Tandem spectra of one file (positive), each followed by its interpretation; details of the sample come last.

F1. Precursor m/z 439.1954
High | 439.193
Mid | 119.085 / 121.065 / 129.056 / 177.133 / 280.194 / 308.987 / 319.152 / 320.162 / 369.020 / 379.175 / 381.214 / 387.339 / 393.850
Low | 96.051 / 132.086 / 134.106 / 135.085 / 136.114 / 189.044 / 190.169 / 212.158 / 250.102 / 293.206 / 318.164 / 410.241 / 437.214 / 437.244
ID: Precursor loses C2H4O2 to 379.175. tR 4.5 min.

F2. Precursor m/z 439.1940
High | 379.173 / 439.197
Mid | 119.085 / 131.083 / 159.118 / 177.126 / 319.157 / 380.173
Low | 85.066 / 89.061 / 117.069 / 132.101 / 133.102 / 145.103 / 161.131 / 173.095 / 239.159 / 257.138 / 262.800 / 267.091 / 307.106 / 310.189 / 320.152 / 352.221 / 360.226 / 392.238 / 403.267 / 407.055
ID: Tentative composition C20H32NaO9+. tR 4.6 min.

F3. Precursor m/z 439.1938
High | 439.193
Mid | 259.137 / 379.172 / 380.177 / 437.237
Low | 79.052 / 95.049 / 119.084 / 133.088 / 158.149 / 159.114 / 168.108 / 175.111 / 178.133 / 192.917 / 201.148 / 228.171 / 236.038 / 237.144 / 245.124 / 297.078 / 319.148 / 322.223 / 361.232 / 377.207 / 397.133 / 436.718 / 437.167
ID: Low-mass fragments fit 159.114 C7H15N2O2+, 95.049 C6H7O+. tR 4.6 min.

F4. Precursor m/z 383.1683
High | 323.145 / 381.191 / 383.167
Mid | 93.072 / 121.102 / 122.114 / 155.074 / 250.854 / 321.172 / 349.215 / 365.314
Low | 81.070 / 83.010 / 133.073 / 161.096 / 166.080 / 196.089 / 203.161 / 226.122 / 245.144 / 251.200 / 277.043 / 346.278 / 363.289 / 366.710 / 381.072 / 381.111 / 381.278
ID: Tentative composition C17H28NaO8+. A better scan would help confirm this. tR 4.6 min.

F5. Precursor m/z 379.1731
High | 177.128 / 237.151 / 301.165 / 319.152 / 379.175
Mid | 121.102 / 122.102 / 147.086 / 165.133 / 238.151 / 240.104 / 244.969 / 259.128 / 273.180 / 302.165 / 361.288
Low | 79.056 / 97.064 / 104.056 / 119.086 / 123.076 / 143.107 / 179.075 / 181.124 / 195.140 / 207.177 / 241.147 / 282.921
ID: Tentative composition C18H28NaO7+. tR 4.6 min.

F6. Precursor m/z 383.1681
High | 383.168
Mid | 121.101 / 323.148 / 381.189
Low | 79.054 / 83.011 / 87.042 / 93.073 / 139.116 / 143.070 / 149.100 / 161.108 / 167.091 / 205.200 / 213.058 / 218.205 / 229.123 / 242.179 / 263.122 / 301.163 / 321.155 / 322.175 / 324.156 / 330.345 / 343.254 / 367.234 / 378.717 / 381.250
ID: Tentative composition C17H28NaO8+. tR 4.6 min.
Annotated peaks: 383.168: C17H28NaO8+ precursor | 323.148: C15H24NaO6+ | 321.155: C14H25O8+ | 301.163: C13H26NaO6+ | 229.123: C15H17O2+ | 121.101: C9H13+ | 83.011: C2H4NaO2+ | 79.054: C6H7+

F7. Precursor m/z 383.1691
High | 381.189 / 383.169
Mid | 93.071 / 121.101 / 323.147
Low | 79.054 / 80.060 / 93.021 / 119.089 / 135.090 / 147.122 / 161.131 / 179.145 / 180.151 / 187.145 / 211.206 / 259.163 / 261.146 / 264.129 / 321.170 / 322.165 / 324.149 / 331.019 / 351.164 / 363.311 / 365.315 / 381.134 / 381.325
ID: Tentative composition C17H28NaO8+. A better scan would help confirm this. tR 4.6 min.

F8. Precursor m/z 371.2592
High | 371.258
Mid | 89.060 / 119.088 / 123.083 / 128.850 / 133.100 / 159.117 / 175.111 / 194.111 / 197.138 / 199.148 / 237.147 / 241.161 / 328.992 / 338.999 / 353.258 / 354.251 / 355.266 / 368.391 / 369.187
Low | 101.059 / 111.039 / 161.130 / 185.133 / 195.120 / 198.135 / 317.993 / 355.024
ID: Tentative composition C24H35O3+. tR 4.6 min.

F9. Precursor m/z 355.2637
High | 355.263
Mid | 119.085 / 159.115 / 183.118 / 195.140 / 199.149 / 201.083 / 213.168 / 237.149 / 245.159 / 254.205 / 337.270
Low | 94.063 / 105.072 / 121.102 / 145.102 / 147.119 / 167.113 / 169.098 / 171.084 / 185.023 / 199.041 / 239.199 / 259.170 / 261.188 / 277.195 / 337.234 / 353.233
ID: Tentative composition C24H35O2+. tR 4.6 min.

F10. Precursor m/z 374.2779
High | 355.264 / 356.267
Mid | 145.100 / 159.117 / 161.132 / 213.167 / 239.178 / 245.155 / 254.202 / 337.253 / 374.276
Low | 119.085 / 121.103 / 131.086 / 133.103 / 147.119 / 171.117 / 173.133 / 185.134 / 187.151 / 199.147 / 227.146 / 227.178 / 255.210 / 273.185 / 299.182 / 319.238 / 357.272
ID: Composition C24H37O3+; not identified further. What was isolated is the M+1 isotope of that ion. tR 4.7 min.

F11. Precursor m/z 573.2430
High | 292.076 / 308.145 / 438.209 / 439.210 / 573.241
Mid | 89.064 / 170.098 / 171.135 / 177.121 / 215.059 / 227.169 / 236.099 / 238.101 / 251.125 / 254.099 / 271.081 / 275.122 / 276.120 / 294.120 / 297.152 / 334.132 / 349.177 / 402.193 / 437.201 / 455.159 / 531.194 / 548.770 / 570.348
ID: Tentative composition C33H34FN2O6+. A better scan would help confirm this. tR 4.7 min.
Annotated peaks: 573.241: C33H34FN2O6+ precursor | 531.194: C30H28FN2O6+ | 439.210: C30H28FO2+ | 402.193: C22H28NO6+ | 349.177: C18H25N2O5+ | 334.132: C20H18N2O3+• | 276.120: C19H15FN+ | 271.081: C19H10FN+• | 254.099: C16H13FNO+ | 251.125: C9H19N2O6+ | 238.101: C13H15FO3+•

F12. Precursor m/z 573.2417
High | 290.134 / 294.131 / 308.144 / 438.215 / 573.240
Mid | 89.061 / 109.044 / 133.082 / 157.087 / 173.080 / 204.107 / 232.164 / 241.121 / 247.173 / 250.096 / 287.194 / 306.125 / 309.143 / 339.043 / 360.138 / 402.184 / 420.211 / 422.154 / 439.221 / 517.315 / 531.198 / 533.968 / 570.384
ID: C33H34FN2O6+; most likely C33H33FN2O6 as [M+H]+. No structure assigned. A better scan would help confirm this. tR 4.7 min.
Annotated peaks: 573.240: C33H34FN2O6+ precursor | 438.215: C25H30N2O5+• | 339.043: C17H8FN2O5+ | 308.144: C23H18N+ | 306.125: C12H19FN2O6+• | 290.134: C17H19FO3+• | 287.194: C18H24FN2+ | 241.121: C8H18FN2O5+ | 232.164: C16H21F+• | 204.107: C12H13FN2+• | 157.087: C8H13O3+ | 109.044: C7H6F+

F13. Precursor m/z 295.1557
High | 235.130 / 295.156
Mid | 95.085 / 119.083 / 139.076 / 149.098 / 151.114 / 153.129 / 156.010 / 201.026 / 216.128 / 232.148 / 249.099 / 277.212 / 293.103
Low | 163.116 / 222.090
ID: Precursor loses C6H10O4 to 149.098. Low-mass fragments fit 119.083 C4H11N2O2+. tR 4.7 min.

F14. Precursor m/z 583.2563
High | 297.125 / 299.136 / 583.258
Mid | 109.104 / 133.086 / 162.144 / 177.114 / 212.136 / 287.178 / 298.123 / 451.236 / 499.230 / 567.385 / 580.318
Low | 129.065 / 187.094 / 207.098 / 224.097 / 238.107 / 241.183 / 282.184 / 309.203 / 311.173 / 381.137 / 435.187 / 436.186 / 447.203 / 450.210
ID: Tentative composition C33H35N4O6+. tR 4.7 min.
Annotated peaks: 583.258: C33H35N4O6+ precursor | 451.236: C25H31N4O4+ | 447.203: C25H27N4O4+ | 435.187: C32H23N2+ | 381.137: C23H17N4O2+ | 311.173: C14H23N4O4+ | 299.136: C12H19N4O5+ | 298.123: C21H16NO+ | 297.125: C17H17N2O3+ | 207.098: C7H15N2O5+
Chance of each structure for C33H34N4O6 [M+H]+: C=CC1=C(C)C(=O)NC1=Cc1[nH]c(Cc2[nH]c3c(c2CCC(=O)O)C(C)C2=C(C=C)C(=O)NC2=C3)c(CCC(=O)O)c1C: 0.07 | C=CC1=C(C)C2=Cc3[nH]c(c(CCC(=O)O)c3C)C=c3[nH]c(c(C)c3CCC(=O)O)=CC3=NC(O)(OC1=N2)C(C)=C3C=C: 0.04 | other: 0.89

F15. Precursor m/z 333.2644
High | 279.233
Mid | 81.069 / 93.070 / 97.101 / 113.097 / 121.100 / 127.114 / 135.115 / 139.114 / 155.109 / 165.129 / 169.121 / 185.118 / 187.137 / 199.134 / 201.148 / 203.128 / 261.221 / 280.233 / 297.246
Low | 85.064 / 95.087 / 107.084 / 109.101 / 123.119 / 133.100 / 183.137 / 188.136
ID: C18H37O5+; most likely C18H36O5 as [M+H]+. No structure assigned. A better scan would help confirm this. tR 4.8 min.
Annotated peaks: 279.233: C18H31O2+ | 203.128: C10H19O4+ | 165.129: C11H17O+ | 113.097: C7H13O+ | 109.101: C8H13+ | 97.101: C7H13+ | 93.070: C7H9+

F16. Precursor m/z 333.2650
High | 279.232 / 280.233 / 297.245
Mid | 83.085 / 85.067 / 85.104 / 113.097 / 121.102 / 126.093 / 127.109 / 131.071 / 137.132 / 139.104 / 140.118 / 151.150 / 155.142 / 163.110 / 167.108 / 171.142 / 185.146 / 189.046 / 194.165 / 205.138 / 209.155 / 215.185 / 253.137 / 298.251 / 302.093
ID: Tentative composition C18H37O5+. tR 4.8 min.

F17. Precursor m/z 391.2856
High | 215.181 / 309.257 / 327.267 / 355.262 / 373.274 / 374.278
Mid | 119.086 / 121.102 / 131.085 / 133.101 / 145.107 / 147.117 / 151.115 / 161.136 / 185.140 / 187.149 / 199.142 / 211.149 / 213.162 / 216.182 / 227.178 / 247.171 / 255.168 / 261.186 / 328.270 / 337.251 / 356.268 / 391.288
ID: Tentative composition C24H39O4+. A better scan would help confirm this. tR 4.8 min.

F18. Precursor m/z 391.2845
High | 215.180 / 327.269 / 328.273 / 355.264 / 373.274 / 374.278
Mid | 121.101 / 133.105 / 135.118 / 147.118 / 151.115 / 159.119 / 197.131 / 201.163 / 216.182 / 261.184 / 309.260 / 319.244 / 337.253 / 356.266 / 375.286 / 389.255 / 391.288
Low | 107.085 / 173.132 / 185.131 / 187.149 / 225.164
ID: Tentative composition C24H39O4+. A better scan would help confirm this. tR 4.8 min.
Annotated peaks: 391.288: C24H39O4+ precursor | 373.274: C24H37O3+ | 355.264: C24H35O2+ | 337.253: C24H33O+ | 327.269: C23H35O+ | 319.244: C24H31+ | 215.180: C16H23+ | 187.149: C14H19+ | 173.132: C13H17+ | 135.118: C10H15+ | 121.101: C9H13+ | 107.085: C8H11+

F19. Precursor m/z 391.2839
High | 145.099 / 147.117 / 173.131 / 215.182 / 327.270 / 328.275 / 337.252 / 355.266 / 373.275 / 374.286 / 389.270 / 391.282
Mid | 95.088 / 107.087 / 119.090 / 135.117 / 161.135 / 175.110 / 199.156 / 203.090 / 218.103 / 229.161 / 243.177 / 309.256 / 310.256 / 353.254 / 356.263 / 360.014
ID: Composition C24H39O4+; not identified further. tR 4.8 min.

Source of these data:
Sample origin: Homo sapiens
Acquired on: maXis impact HD
Method: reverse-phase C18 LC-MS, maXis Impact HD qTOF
Material: stool (fecal swab)
Extract: 90% ethanol-water
Data set: American Gut Phase 1 - Metabolomics
